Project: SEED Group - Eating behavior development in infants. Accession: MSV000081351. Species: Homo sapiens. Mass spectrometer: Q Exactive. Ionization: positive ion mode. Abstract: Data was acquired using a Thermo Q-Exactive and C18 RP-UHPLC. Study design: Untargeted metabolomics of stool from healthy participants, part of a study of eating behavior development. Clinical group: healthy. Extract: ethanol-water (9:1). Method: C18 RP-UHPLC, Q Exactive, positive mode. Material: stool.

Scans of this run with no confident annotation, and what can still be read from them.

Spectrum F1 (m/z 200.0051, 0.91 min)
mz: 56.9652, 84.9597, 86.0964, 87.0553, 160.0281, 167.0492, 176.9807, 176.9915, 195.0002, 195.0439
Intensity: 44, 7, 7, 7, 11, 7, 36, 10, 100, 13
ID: Probably not a sample metabolite as such: calcium adduct ion, CaC6H10NO2S+.

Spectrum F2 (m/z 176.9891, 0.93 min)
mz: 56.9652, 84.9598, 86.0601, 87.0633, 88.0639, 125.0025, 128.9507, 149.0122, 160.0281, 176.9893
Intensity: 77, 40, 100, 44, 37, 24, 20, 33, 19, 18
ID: Probably not a sample metabolite as such: calcium adduct ion, CaC4H9O3S+. A better scan would help confirm this.

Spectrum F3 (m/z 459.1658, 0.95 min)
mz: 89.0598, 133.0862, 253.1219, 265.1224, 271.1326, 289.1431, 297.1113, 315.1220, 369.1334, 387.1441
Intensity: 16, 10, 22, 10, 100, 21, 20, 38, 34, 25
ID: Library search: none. Candidate ion formulas, none certain: C25H23N4O5+ 0.26. Fragments with one fitting formula: 89.0598 C4H9O2+.

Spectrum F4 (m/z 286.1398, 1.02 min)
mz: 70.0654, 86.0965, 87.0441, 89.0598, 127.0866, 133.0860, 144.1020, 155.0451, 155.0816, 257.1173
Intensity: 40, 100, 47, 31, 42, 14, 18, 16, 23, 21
ion: C4H8N+, C5H12N+, C4H7O2+ (loss of C8H13N3O3), C4H9O2+ (loss of C8H11N3O3), C6H11N2O+ (loss of C6H9NO4), -, C7H14NO2+ (loss of C5H6N2O3), C6H7N2O3+ (loss of C6H13NO2), C7H11N2O2+ (loss of C5H9NO3), -
ID: Ion C12H20N3O5+, likely [M+H]+ of C12H19N3O5; structure open.
Ranked candidates for C12H19N3O5 [M+H]+: Glycyl-prolyl-hydroxyproline, NCC(=O)N1CCCC1C(=O)N1CC(O)CC1C(=O)O 13% | not listed 87%

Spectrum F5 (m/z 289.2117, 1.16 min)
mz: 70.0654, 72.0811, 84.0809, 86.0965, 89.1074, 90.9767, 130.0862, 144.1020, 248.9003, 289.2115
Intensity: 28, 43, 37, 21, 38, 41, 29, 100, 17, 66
ion: C4H8N+, C4H10N+, C5H10N+, C5H12N+, C4H13N2+, -, C6H12NO2+ (loss of C8H17NO2), C7H14NO2+ (loss of C7H15NO2), -, C14H29N2O4+ (precursor)
ID: Ion C14H29N2O4+, likely [M+H]+ of C14H28N2O4; structure open.

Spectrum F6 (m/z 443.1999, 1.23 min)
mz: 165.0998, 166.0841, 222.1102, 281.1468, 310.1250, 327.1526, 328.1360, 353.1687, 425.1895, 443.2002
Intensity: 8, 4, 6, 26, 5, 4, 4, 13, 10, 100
ion: C7H14N2NaO+, C7H13NNaO2+, C10H17NNaO3+, C12H22N2NaO4+ (loss of C6H10O5), C13H21NNaO6+ (loss of C5H11NO3), C13H24N2NaO6+ (loss of C5H8O3), C13H23NNaO7+ (loss of C5H9NO2), C15H26N2NaO6+ (loss of C3H6O3), C18H30N2NaO8+ (loss of H2O), C18H32N2NaO9+ (precursor)
ID: Ion C18H32N2NaO9+, likely [M+Na]+ of C18H32N2O9; structure open.

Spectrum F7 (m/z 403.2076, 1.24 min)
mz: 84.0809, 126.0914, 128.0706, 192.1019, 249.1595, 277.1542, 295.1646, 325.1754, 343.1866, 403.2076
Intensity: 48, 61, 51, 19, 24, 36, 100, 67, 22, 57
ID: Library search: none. Candidate ion formulas, none certain: C18H31N2O8+ 0.87. Top candidate: [M+H]+ of C18H30N2O8. Under C18H31N2O8+: fragments: 343.1866 C16H27N2O6+, 325.1754 C16H25N2O5+, 295.1646 C15H23N2O4+, 277.1542 C15H21N2O3+, 249.1595 C14H21N2O2+, 192.1019 C11H14NO2+, 128.0706 C6H10NO2+, 126.0914 C7H12NO+, 84.0809 C5H10N+. Neutral losses: C2H4O2 to 343.1866.

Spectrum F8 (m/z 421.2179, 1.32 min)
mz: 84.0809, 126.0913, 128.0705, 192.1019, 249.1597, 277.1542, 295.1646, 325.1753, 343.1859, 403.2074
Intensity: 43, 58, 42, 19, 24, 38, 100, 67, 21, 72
ion: C5H10N+, C7H12NO+, C6H10NO2+, C11H14NO2+, -, C15H21N2O3+ (loss of C3H12O6), C15H23N2O4+ (loss of C3H10O5), C16H25N2O5+ (loss of C2H8O4), C16H27N2O6+ (loss of C2H6O3), C18H31N2O8+ (loss of H2O)
ID: Ion C18H33N2O9+, likely [M+H]+ of C18H32N2O9; structure open.

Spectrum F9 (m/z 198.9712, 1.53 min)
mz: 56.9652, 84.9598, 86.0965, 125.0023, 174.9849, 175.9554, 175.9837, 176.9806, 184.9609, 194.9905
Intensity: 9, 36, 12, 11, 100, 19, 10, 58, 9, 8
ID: Likely inorganic or metal-containing ion. A better scan would help confirm this.

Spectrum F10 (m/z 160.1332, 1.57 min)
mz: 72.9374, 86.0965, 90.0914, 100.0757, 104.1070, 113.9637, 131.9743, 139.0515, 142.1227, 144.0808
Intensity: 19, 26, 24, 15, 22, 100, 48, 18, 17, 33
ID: The ion is C8H18NO2+. Much of the strong signal is not assigned to this ion.

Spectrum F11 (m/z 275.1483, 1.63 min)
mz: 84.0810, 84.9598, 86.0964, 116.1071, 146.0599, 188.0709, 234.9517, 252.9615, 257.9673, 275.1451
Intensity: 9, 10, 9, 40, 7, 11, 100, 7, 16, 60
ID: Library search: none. No formula scored well. Fragments with one fitting formula: 116.1071 C6H14NO+, 86.0964 C5H12N+, 84.0810 C5H10N+.

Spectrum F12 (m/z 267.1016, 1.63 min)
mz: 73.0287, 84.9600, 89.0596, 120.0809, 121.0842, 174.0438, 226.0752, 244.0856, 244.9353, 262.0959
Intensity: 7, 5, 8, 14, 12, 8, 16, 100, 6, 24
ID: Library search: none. No formula scored well. Fragments with one fitting formula: 120.0809 C8H10N+, 89.0596 C4H9O2+, 73.0287 C3H5O2+.

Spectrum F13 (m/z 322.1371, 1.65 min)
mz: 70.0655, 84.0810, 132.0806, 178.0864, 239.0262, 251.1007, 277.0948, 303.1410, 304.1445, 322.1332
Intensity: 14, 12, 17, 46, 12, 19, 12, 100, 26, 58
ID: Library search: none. No formula scored well. Fragments with one fitting formula: 132.0806 C9H10N+, 84.0810 C5H10N+, 70.0655 C4H8N+.

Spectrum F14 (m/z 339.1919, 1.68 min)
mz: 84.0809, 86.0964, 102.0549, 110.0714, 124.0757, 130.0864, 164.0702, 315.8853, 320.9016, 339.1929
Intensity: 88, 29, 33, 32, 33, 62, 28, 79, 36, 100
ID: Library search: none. No formula scored well. Fragments with one fitting formula: 130.0864 C6H12NO2+, 124.0757 C7H10NO+, 110.0714 C5H8N3+, 102.0549 C4H8NO2+, 86.0964 C5H12N+, 84.0809 C5H10N+.

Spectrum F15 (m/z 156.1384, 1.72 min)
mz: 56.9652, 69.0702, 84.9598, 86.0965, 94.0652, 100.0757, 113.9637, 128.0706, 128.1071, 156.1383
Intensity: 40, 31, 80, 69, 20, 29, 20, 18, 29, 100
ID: Tentative composition C9H18NO+.

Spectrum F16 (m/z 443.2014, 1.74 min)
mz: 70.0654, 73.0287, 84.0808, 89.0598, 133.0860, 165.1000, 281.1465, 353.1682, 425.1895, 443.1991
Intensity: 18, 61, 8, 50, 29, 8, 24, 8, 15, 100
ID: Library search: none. Candidate ion formulas, none certain: C20H31N2O9+ 0.35. Fragments with one fitting formula: 89.0598 C4H9O2+, 84.0808 C5H10N+, 73.0287 C3H5O2+, 70.0654 C4H8N+.

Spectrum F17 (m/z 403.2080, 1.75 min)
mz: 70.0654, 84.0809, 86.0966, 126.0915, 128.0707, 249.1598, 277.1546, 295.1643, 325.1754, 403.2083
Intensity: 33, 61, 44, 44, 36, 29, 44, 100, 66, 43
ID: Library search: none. Candidate ion formulas, none certain: C18H31N2O8+ 0.48. Fragments with one fitting formula: 128.0707 C6H10NO2+, 126.0915 C7H12NO+, 86.0966 C5H12N+, 84.0809 C5H10N+, 70.0654 C4H8N+.

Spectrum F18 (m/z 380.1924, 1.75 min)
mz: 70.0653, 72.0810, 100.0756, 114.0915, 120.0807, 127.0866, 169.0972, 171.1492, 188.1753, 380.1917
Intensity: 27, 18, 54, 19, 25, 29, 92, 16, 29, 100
ion: C4H8N+, C4H10N+, C5H10NO+, C6H12NO+, C8H10N+, C6H11N2O+, C8H13N2O2+, C9H19N2O+, C9H22N3O+ (loss of C8H4N2O4), C17H26N5O5+ (precursor)
ID: Tentative composition C17H26N5O5+. Another ion of the same compound would help confirm this.

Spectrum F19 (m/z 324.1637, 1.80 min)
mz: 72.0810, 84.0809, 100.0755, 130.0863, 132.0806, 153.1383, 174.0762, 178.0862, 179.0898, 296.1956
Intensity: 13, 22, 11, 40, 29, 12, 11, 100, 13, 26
ion: C4H10N+, C5H10N+, C5H10NO+, C6H12NO2+ (loss of C7H14O6), C9H10N+ (loss of C4H16O8), -, C7H12NO4+ (loss of C6H14O4), C10H12NO2+ (loss of C3H14O6), -, -
ID: Ion C13H26NO8+, likely [M+H]+ of C13H25NO8; structure open. A better scan would help confirm this.

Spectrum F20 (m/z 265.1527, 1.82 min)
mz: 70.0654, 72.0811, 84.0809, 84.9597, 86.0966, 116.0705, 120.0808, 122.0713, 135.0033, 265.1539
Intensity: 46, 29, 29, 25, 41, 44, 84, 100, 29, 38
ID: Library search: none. No formula scored well. Fragments with one fitting formula: 120.0808 C8H10N+, 116.0705 C5H10NO2+, 86.0966 C5H12N+, 84.0809 C5H10N+, 72.0811 C4H10N+, 70.0654 C4H8N+.

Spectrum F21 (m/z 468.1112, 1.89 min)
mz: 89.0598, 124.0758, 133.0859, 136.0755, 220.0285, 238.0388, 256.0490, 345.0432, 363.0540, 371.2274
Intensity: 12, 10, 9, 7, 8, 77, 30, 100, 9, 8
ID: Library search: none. No formula scored well. Fragments with one fitting formula: 136.0755 C8H10NO+, 124.0758 C7H10NO+, 89.0598 C4H9O2+.

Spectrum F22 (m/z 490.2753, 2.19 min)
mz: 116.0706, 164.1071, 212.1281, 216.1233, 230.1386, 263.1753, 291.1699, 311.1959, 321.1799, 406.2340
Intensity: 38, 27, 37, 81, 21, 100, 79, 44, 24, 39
ion: C5H10NO2+, C10H14NO+, C11H18NO3+, C10H18NO4+, C11H20NO4+, C15H23N2O2+, -, C16H27N2O4+ (loss of C6H13NO5), -, C21H32N3O5+ (loss of CH8O4)
ID: Ion C22H40N3O9+, likely [M+H]+ of C22H39N3O9; structure open. A better scan would help confirm this.

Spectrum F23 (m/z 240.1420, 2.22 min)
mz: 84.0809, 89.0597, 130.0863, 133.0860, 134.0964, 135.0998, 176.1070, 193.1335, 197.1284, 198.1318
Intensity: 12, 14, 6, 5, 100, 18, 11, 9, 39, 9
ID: The ion is C12H19N2O3+. What was isolated is the M+1 isotope of that ion.

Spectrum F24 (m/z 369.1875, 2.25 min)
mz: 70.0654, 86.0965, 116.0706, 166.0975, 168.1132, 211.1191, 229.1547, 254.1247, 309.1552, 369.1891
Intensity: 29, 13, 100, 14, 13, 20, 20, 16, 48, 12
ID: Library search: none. Candidate ion formulas, none certain: C15H25N6O5+ 0.56. Top candidate: [M+H]+ of C15H24N6O5. Under C15H25N6O5+: peaks explained: 309.1552 C14H21N4O4+, 254.1247 C10H16N5O3+, 229.1547 C11H21N2O3+, 211.1191 C9H15N4O2+, 168.1132 C8H14N3O+, 166.0975 C8H12N3O+, 116.0706 C5H10NO2+, 86.0965 C5H12N+, 70.0654 C4H8N+.

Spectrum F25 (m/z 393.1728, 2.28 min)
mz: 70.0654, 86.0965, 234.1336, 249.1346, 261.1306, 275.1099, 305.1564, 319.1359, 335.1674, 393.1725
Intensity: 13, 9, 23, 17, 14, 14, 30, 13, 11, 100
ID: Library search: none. No formula scored well. Neutral losses: C5H8O4 to 261.1306. Fragments with one fitting formula: 86.0965 C5H12N+, 70.0654 C4H8N+.

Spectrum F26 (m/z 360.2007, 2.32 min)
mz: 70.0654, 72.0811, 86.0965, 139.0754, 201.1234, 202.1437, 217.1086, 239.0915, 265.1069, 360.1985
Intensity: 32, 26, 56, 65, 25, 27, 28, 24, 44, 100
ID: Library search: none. Candidate ion formulas, none certain: C17H30NO7+ 0.20. Fragments with one fitting formula: 86.0965 C5H12N+, 72.0811 C4H10N+, 70.0654 C4H8N+.

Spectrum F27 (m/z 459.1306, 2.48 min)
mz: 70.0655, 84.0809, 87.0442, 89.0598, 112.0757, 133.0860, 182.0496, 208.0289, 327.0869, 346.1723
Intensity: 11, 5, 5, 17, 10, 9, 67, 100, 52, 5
ion: C4H8N+, C5H10N+, C4H7O2+, C4H9O2+, C6H10NO+, -, C6H8N5S+, C7H6N5OS+, C11H15N6O4S+ (loss of C5H8O4), -
ID: Likely CSc1nc(NC(=O)NC(C(=O)O)C(C)O)c2ncn(C3OC(CO)C(O)C3O)c2n1 (C16H22N6O8S, [M+H]+). Class: Purine nucleosides.
Ranked candidates for C16H22N6O8S [M+H]+: CSc1nc(NC(=O)NC(C(=O)O)C(C)O)c2ncn(C3OC(CO)C(O)C3O)c2n1 72% | not listed 28%

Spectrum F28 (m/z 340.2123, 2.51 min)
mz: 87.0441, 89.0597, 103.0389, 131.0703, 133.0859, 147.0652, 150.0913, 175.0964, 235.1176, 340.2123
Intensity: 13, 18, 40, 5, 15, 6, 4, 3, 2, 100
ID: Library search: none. Candidate ion formulas, none certain: C18H30NO5+ 0.64. Under C18H30NO5+: assigned ions: 175.0964 C8H15O4+, 150.0913 C9H12NO+, 147.0652 C6H11O4+, 131.0703 C6H11O3+, 103.0389 C4H7O3+, 87.0441 C4H7O2+.

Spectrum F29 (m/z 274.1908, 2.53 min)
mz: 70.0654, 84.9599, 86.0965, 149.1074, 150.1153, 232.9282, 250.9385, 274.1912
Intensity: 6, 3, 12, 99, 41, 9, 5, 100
ion: C4H8N+, -, C5H12N+ (loss of C11H12N2O), C9H13N2+ (loss of C7H11NO), C9H14N2+•, -, -, C16H24N3O+ (precursor)
ID: Tentative composition C16H24N3O+. Another ion of the same compound would help confirm this.

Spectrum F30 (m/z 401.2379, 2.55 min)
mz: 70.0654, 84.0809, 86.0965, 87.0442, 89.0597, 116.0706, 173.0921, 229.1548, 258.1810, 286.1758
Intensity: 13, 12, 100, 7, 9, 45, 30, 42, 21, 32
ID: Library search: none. No formula scored well. Fragments with one fitting formula: 173.0921 C7H13N2O3+, 116.0706 C5H10NO2+, 89.0597 C4H9O2+, 87.0442 C4H7O2+, 86.0965 C5H12N+, 84.0809 C5H10N+, 70.0654 C4H8N+.

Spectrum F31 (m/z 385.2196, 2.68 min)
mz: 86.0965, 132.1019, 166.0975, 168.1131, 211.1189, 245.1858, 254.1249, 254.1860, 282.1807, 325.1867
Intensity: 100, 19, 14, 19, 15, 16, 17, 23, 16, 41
ion: C5H12N+, C6H14NO2+, C8H12N3O+, C8H14N3O+, C9H15N4O2+ (loss of C7H14N2O3), C12H25N2O3+ (loss of C4H4N4O2), C10H16N5O3+ (loss of C6H13NO2), C13H24N3O2+ (loss of C3H5N3O3), C14H24N3O3+ (loss of C2H5N3O2), C15H25N4O4+ (loss of CH4N2O)
ID: Tentative composition C16H29N6O5+.

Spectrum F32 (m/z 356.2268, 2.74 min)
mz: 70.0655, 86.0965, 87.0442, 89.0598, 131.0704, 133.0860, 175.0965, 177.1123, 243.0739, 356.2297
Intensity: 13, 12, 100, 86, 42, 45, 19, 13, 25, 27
ion: -, -, C4H7O2+, C4H9O2+, C6H11O3+, -, C8H15O4+ (loss of C7H19NO4), C8H17O4+ (loss of C7H17NO4), -, C15H34NO8+ (precursor)
ID: Tentative composition C15H34NO8+.
Ranked candidates for C15H30O8 [M+NH4]+: COCCOCCOCCOCCOCCOCCC(=O)OC 22% | not listed 78%

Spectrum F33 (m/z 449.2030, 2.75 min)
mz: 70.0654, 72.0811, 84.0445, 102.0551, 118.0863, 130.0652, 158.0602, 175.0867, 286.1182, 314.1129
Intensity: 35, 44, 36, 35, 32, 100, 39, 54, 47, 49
ion: C4H8N+, C4H10N+, C4H6NO+, C4H8NO2+, C5H12NO2+, C9H8N+, C10H8NO+, C10H11N2O+, C15H16N3O3+ (loss of C6H13NO4), C16H16N3O4+ (loss of C5H13NO3)
ID: Ion C21H29N4O7+, likely [M+H]+ of C21H28N4O7; structure open.

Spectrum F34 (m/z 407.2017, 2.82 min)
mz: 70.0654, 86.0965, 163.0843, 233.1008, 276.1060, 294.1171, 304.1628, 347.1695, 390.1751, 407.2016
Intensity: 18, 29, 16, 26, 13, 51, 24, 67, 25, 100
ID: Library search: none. No formula scored well. Neutral losses: NH3 to 390.1751. Fragments with one fitting formula: 86.0965 C5H12N+, 70.0654 C4H8N+.
